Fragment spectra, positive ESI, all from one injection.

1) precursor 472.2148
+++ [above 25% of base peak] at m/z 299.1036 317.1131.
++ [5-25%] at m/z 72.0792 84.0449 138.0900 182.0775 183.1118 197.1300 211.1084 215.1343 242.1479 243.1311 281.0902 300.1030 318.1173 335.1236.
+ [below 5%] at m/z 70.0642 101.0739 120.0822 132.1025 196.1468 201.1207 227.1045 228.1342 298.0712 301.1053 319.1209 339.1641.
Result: Ion formula probably C24H30N3O7+. Retention time: 218 s.
Annotated peaks: 317.1131 C16H17N2O5+; 281.0902 C16H13N2O3+; 243.1311 C11H19N2O4+; 242.1479 C11H20N3O3+; 211.1084 C10H15N2O3+; 183.1118 C9H15N2O2+; 182.0775 C4H12N3O5+; 138.0900 C8H12NO+; 132.1025 C6H14NO2+; 84.0449 C4H6NO+; 72.0792 C4H10N+; 70.0642 C4H8N+

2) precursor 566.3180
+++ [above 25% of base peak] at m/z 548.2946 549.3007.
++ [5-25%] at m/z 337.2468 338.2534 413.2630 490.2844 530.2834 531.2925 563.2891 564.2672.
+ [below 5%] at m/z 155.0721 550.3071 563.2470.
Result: Likely formula C31H45NO7 ([M+Na]+, ion C31H45NNaO7+). Retention time: 342 s.
Structure candidates for C31H45NO7 [M+Na]+, most likely first: CC(CCC(=O)Nc1ccc(O)c(C(=O)O)c1)C1CCC2C3C(O)CC4CC(O)CCC4(C)C3CC(O)C12C (in silico): 12%; CC(CCC(=O)Nc1ccc(C(=O)O)c(O)c1)C1CCC2C3C(O)CC4CC(O)CCC4(C)C3CC(O)C12C (in silico): 4%; other: 84%
Annotated peaks: 548.2946 C31H43NNaO6+; 490.2844 C27H40NO7+; 413.2630 C24H38NaO4+; 338.2534 C16H36NO6+; 337.2468 C22H34NaO+

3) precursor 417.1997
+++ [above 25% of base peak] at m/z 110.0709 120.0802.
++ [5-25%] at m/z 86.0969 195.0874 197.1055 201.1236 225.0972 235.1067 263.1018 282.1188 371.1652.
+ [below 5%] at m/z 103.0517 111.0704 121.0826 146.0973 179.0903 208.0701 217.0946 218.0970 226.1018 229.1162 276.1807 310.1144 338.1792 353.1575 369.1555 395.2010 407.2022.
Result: Ion formula probably C17H29N4O8+. The call may need more than this one scan. Retention time: 189 s.
Annotated peaks: 282.1188 C10H20NO8+; 235.1067 C12H15N2O3+; 201.1236 C9H17N2O3+; 120.0802 C8H10N+; 110.0709 C5H8N3+; 103.0517 C3H7N2O2+; 86.0969 C5H12N+

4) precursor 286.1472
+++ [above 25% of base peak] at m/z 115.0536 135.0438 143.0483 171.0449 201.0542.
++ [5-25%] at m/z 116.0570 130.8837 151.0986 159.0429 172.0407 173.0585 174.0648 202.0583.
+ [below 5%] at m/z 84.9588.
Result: Likely Piperine, O=C(C=CC=Cc1ccc2c(c1)OCO2)N1CCCCC1 (C17H19NO3, [M+H]+). A better scan would help confirm this. Retention time: 353 s.
Structure candidates for C17H19NO3 [M+H]+, most likely first: Piperine, O=C(C=CC=Cc1ccc2c(c1)OCO2)N1CCCCC1: 77%; other: 23%
Annotated peaks: 201.0542 C12H9O3+ (piece *C(=O)C=CC=Cc1ccc2c(c1)OCO2); 173.0585 C11H9O2+ (piece *C=CC=Cc1ccc2c(c1)OCO2); 172.0407 C10H6NO2+; 171.0449 C11H7O2+; 159.0429 C10H7O2+; 143.0483 C10H7O+; 135.0438 C8H7O2+; 115.0536 C9H7+

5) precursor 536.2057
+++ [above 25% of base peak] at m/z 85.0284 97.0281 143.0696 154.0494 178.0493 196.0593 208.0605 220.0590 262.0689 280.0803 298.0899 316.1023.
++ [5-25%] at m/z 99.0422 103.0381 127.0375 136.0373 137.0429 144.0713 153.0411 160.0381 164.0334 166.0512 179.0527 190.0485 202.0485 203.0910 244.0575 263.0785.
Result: Ion formula probably C22H34NO14+. Retention time: 156 s.
Annotated peaks: 316.1023 C13H18NO8+; 298.0899 C13H16NO7+; 280.0803 C13H14NO6+; 262.0689 C13H12NO5+; 220.0590 C11H10NO4+; 208.0605 C10H10NO4+; 203.0910 C9H15O5+; 202.0485 C11H8NO3+; 196.0593 C9H10NO4+; 190.0485 C10H8NO3+; 178.0493 C9H8NO3+; 166.0512 C8H8NO3+; 164.0334 C8H6NO3+; 160.0381 C9H6NO2+; 154.0494 C7H8NO3+; 143.0696 C7H11O3+; 127.0375 C6H7O3+; 103.0381 C4H7O3+; 99.0422 C5H7O2+; 97.0281 C5H5O2+; 85.0284 C4H5O2+

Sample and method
Organism: Homo sapiens
Instrument: maXis
Clinical group: ulcerative colitis
Material: feces
Data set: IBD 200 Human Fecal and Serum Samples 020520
Tags: human, fecal, IBD
Accession: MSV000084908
